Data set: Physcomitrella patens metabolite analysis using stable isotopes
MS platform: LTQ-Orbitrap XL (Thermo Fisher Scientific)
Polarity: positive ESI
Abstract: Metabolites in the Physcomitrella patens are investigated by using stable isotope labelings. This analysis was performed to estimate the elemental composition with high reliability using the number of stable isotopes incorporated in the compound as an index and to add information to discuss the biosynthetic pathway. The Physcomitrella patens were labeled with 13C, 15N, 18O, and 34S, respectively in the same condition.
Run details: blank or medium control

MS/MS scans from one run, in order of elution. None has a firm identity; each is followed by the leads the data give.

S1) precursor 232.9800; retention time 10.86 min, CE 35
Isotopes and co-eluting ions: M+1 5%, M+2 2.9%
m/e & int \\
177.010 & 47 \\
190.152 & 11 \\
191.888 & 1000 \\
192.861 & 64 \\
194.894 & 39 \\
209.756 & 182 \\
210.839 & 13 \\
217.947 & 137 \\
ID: Reads as inorganic or metal-containing ion. Estimated probability 0.80.

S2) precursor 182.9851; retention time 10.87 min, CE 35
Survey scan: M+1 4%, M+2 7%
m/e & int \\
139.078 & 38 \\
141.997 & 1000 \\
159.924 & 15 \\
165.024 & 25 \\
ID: Reads as inorganic or metal-containing ion. A better scan would help confirm this. Estimated probability 0.78.

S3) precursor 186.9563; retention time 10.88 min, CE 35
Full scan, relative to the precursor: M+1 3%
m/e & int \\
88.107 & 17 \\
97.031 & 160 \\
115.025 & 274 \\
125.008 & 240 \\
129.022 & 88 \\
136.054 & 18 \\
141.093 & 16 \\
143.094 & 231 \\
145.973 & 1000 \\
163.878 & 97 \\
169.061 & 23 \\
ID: Reads as inorganic or metal-containing ion. A better scan would help confirm this. Estimated probability 0.78.

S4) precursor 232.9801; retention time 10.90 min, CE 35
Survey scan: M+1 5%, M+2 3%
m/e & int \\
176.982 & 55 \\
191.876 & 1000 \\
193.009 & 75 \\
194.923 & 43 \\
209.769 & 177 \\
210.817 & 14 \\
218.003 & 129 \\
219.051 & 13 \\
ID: Reads as inorganic or metal-containing ion. A better scan would help confirm this. Estimated probability 0.78.

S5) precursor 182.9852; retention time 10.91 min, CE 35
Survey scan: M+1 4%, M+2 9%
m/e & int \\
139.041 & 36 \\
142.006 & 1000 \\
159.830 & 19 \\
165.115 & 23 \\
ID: Reads as inorganic or metal-containing ion. A better scan would help confirm this. Estimated probability 0.78.

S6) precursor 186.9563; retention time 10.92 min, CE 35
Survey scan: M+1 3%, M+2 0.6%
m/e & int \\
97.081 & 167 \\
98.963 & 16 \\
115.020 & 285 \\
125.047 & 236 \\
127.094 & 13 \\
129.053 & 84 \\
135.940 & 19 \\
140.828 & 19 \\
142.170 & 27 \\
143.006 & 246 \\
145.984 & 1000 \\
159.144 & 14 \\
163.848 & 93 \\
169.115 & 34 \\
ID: Reads as inorganic or metal-containing ion. A better scan would help confirm this. Estimated probability 0.78.

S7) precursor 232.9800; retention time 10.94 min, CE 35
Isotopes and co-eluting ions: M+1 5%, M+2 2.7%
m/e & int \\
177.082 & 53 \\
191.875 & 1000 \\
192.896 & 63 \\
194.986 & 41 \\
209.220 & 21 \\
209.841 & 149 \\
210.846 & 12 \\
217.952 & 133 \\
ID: Reads as inorganic or metal-containing ion. A better scan would help confirm this. Estimated probability 0.78.

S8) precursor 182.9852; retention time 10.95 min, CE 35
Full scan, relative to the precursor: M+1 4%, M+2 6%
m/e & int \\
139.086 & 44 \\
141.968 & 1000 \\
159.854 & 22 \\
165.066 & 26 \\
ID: Reads as inorganic or metal-containing ion. Estimated probability 0.65.
